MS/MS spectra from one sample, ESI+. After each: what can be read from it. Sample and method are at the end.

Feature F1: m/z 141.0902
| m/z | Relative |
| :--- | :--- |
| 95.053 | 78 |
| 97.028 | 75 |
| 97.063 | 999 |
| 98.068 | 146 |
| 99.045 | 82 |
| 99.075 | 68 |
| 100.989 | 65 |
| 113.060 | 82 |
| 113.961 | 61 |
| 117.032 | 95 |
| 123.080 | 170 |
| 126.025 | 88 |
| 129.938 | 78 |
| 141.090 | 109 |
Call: Ion formula probably C8H13O2+. This scan alone may not settle the call. Elutes at 34 s.

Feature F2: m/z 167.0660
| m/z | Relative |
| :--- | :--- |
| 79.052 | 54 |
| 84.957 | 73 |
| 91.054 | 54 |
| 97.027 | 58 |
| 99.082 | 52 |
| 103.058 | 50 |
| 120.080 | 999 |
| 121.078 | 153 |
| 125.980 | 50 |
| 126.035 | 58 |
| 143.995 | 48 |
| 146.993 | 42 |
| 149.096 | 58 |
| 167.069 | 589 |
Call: Not annotated. Elutes at 34 s.

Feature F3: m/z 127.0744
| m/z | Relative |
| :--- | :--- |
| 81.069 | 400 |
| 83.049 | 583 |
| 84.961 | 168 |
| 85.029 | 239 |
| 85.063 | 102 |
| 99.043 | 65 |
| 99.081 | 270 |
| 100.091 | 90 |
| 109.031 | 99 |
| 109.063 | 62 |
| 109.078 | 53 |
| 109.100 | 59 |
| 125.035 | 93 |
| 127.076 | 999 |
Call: Neutral losses: H2O to 109.063, C2H4 to 99.043, C2H2O to 85.063, CH2O2 to 81.069. Small ions: 83.049 C5H7O+, 81.069 C6H9+. Elutes at 35 s.

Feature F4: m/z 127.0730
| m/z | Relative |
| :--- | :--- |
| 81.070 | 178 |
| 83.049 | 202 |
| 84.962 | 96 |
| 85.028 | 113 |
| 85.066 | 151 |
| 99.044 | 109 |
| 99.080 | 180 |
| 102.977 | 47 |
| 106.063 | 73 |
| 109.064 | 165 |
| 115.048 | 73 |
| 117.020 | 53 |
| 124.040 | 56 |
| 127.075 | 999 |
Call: Small ions: 99.080 C6H11O+, 83.049 C5H7O+. Elutes at 36 s.

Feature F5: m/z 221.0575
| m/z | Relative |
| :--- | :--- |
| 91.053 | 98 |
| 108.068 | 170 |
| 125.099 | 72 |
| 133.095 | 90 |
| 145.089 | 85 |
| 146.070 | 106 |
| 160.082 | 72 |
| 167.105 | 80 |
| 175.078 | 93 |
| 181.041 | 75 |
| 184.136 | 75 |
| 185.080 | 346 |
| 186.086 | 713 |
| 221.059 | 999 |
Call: Ion formula C10H10ClN4+; adduct and structure open. This scan alone may not settle the call. Elutes at 40 s.

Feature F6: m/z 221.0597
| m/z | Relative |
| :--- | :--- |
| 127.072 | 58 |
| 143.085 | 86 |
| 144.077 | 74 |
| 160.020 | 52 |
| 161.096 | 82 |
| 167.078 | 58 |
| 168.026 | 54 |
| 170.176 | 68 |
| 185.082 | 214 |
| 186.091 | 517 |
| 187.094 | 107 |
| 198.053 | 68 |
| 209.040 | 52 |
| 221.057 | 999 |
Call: Ion formula C10H10ClN4+; adduct and structure open. This scan alone may not settle the call. Elutes at 41 s.

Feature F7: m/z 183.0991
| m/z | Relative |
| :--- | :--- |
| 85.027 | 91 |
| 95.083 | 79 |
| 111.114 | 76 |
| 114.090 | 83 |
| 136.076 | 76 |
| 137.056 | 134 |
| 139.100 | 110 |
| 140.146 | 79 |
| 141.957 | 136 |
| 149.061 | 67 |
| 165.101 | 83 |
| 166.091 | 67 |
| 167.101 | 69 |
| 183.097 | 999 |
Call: Likely inorganic or metal-containing ion. This scan alone may not settle the call. Confidence 0.67. Elutes at 44 s.

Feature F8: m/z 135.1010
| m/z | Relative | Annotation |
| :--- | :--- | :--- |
| 78.994 | 50 |  |
| 89.060 | 989 | C4H9O2+ |
| 91.074 | 30 |  |
| 107.049 | 56 |  |
| 117.089 | 255 |  |
| 118.041 | 37 |  |
| 135.101 | 999 | C6H15O3+ precursor |
Call: Likely formula C6H14O3 ([M+H]+, ion C6H15O3+). This scan alone may not settle the call. Confidence 0.86. Elutes at 44 s.
Structure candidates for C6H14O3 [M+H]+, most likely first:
  2-(2-Ethoxyethoxy)ethanol, CCOCCOCCO (28%)
  something else (72%)

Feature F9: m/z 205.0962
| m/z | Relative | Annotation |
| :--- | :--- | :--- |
| 133.085 | 81 |  |
| 141.088 | 81 |  |
| 146.061 | 303 |  |
| 157.012 | 81 |  |
| 157.086 | 122 |  |
| 159.085 | 132 |  |
| 169.088 | 119 |  |
| 170.055 | 93 |  |
| 177.045 | 93 |  |
| 181.062 | 93 |  |
| 188.070 | 999 | C11H10NO2+ |
| 189.072 | 110 |  |
| 192.041 | 106 |  |
| 205.099 | 142 |  |
Call: Ion formula probably C11H13N2O2+. Confidence 0.68. Elutes at 46 s.
Structure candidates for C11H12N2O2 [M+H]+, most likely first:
  Tryptophan, NC(Cc1c[nH]c2ccccc12)C(=O)O (10%)
  something else (90%)

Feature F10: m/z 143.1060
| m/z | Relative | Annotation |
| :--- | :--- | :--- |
| 81.078 | 13 |  |
| 83.049 | 21 |  |
| 83.086 | 38 | C6H11+ |
| 85.064 | 138 | C5H9O+ |
| 97.065 | 18 |  |
| 97.100 | 149 |  |
| 107.085 | 246 | C8H11+ |
| 108.087 | 17 |  |
| 111.049 | 22 |  |
| 124.083 | 14 |  |
| 125.057 | 14 |  |
| 125.096 | 631 | C8H13O+ |
| 126.100 | 15 |  |
| 143.106 | 999 | C8H15O2+ precursor |
Call: Likely formula C8H14O2 ([M+H]+, ion C8H15O2+). Confidence 0.77. Elutes at 47 s.

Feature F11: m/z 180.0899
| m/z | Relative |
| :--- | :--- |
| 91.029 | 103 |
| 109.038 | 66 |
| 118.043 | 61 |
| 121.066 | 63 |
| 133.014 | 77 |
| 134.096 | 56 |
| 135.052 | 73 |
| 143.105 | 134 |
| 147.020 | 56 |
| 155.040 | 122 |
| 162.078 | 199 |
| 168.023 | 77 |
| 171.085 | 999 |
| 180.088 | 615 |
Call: Neutral losses: H2O to 162.078. Small ions: 134.096 C9H12N+, 91.029 C5H3N2+. Elutes at 50 s.

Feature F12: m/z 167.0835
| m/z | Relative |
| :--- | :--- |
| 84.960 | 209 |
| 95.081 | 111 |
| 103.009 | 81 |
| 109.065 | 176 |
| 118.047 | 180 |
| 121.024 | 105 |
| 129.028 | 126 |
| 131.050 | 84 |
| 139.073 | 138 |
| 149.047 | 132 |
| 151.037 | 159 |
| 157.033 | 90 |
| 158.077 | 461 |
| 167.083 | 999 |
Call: Small ions: 109.065 C7H9O+. Elutes at 51 s.

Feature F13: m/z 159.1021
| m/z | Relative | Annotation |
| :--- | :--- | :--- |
| 81.070 | 54 | C6H9+ |
| 95.084 | 39 |  |
| 97.062 | 269 |  |
| 98.983 | 46 |  |
| 99.084 | 112 |  |
| 106.992 | 99 |  |
| 112.074 | 50 |  |
| 115.047 | 50 |  |
| 116.030 | 52 |  |
| 130.959 | 41 |  |
| 141.053 | 41 |  |
| 141.090 | 999 | C8H13O2+ |
| 151.092 | 58 |  |
| 157.083 | 66 |  |
Call: Likely formula C8H14O3 ([M+H]+, ion C8H15O3+). This scan alone may not settle the call. Confidence 0.80. Elutes at 54 s.

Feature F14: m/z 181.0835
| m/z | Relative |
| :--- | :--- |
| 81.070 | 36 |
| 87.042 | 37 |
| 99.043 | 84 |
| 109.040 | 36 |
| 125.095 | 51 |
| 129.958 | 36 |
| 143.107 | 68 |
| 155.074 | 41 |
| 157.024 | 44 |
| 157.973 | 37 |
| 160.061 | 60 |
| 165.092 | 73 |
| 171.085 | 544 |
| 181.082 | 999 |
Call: Ion formula probably C8H14NaO3+. This scan alone may not settle the call. Elutes at 56 s.

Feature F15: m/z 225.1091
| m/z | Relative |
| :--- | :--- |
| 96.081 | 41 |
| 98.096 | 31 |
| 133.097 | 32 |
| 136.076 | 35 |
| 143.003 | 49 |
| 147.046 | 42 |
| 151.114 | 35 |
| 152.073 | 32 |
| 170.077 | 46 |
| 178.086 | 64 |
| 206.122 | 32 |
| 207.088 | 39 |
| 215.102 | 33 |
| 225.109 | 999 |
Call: Ion formula probably C10H18NaO4+. This scan alone may not settle the call. Elutes at 58 s.

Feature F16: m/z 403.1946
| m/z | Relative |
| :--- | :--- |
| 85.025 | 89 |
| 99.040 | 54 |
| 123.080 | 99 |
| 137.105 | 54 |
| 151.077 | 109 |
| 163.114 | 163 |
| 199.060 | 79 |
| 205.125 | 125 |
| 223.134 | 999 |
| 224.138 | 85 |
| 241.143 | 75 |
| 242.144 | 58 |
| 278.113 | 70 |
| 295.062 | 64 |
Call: Ion formula C19H31O9+; adduct and structure open. This scan alone may not settle the call. Elutes at 60 s.

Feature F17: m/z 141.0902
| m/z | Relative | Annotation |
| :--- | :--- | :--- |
| 81.074 | 85 |  |
| 94.063 | 54 |  |
| 95.086 | 135 | C7H11+ |
| 97.064 | 999 | C6H9O+ |
| 98.069 | 101 |  |
| 99.079 | 37 |  |
| 113.095 | 195 | C7H13O+ |
| 117.036 | 80 |  |
| 123.076 | 109 |  |
| 124.083 | 63 |  |
| 125.018 | 58 |  |
| 125.092 | 73 |  |
| 138.050 | 71 |  |
| 141.090 | 782 | C8H13O2+ precursor |
Call: Ion formula C8H13O2+; adduct and structure open. This scan alone may not settle the call. Confidence 0.91. Elutes at 63 s.

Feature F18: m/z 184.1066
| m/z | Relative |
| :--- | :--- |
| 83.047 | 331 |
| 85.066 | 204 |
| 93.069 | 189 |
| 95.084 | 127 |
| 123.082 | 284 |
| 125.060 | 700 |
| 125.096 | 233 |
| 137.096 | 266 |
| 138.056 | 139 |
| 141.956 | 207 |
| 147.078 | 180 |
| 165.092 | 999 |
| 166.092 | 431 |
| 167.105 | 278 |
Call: Small ions: 93.069 C7H9+. Elutes at 71 s.

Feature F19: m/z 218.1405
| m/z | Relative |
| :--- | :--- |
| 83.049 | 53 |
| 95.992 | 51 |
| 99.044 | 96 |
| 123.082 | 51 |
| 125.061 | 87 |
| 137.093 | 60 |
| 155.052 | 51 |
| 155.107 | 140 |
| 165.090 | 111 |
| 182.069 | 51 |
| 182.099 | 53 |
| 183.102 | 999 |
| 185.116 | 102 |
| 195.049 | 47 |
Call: Neutral losses: H2O + NH3 to 183.102. Small ions: 83.049 C5H7O+. Elutes at 74 s.

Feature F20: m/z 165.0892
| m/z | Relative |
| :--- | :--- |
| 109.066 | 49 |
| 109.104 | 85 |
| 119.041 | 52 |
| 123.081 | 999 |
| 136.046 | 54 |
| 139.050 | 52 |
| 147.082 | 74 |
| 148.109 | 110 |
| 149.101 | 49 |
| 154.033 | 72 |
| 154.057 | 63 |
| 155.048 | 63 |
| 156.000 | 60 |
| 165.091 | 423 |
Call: Ion formula probably C8H14NaO2+. This scan alone may not settle the call. Elutes at 75 s.

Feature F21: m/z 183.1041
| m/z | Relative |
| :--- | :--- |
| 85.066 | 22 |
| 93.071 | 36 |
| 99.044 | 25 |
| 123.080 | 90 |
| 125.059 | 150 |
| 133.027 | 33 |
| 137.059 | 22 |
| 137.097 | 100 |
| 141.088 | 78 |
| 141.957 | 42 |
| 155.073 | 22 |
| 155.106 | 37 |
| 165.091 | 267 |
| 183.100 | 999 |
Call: No confident match or formula. Elutes at 76 s.

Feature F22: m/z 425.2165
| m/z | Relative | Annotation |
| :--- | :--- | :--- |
| 139.041 | 76 |  |
| 147.044 | 54 | C9H7O2+ |
| 165.049 | 51 |  |
| 173.055 | 59 | C6H9N2O4+ |
| 223.038 | 49 |  |
| 223.092 | 871 |  |
| 224.092 | 160 | C11H14NO4+ |
| 225.109 | 999 | C10H15N3O3+• |
| 226.104 | 51 |  |
| 235.016 | 49 |  |
| 256.077 | 53 |  |
| 265.071 | 49 | C14H9N4O2+ |
| 286.107 | 53 | C16H16NO4+ |
| 292.090 | 51 |  |
Call: Ion formula probably C23H29N4O4+. This scan alone may not settle the call. Confidence 0.69. Elutes at 77 s.

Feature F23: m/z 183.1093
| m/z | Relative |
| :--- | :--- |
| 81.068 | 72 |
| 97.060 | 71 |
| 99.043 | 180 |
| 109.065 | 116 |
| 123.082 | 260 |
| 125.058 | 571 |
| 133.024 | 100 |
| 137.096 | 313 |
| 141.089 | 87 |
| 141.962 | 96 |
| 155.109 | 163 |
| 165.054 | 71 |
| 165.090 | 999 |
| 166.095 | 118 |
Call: No annotation. Elutes at 77 s.

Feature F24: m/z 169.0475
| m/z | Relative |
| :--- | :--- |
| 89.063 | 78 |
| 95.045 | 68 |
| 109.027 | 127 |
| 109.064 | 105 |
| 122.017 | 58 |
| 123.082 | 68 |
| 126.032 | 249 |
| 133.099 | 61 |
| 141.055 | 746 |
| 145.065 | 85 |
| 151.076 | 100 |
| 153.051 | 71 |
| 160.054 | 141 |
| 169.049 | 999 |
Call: Neutral losses: C2H4O2 to 109.027. Elutes at 78 s.

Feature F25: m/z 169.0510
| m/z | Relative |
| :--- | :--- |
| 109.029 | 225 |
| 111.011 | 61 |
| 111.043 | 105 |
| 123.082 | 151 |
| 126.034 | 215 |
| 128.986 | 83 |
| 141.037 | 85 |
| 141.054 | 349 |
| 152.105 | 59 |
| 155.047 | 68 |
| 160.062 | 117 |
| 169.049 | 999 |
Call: Neutral losses: CO to 141.054, C2H4O2 to 109.029. Small ions: 141.054 C7H9O3+. Elutes at 79 s.

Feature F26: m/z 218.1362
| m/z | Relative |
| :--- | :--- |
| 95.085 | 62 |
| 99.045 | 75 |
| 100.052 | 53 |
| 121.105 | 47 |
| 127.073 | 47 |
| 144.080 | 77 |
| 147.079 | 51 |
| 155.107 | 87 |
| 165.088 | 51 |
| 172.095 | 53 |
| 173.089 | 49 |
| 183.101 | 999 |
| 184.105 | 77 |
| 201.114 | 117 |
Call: Small ions: 95.085 C7H11+. Elutes at 83 s.

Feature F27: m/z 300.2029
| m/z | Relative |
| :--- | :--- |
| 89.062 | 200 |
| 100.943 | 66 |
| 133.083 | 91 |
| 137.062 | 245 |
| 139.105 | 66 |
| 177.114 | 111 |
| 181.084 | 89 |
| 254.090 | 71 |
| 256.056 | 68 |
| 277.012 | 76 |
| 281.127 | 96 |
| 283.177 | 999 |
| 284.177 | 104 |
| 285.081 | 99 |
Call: Ion formula probably C12H30NO7+. This scan alone may not settle the call. Elutes at 85 s.

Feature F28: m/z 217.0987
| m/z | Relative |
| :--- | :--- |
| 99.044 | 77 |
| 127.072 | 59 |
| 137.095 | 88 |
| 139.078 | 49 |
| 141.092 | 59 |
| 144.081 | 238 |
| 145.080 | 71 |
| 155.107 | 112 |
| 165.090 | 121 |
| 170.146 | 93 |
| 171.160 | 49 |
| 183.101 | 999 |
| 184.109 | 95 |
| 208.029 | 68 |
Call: Small ions: 155.107 C9H15O2+, 144.081 C10H10N+, 137.095 C9H13O+, 99.044 C5H7O2+. Elutes at 87 s.

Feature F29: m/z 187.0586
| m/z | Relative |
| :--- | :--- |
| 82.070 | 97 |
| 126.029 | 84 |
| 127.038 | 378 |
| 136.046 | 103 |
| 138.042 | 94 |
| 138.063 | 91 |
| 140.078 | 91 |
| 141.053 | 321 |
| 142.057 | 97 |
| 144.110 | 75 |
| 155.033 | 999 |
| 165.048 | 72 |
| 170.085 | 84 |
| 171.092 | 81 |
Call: Neutral losses: CH4O to 155.033, CH2O2 to 141.053, C2H4O2 to 127.038. Elutes at 90 s.
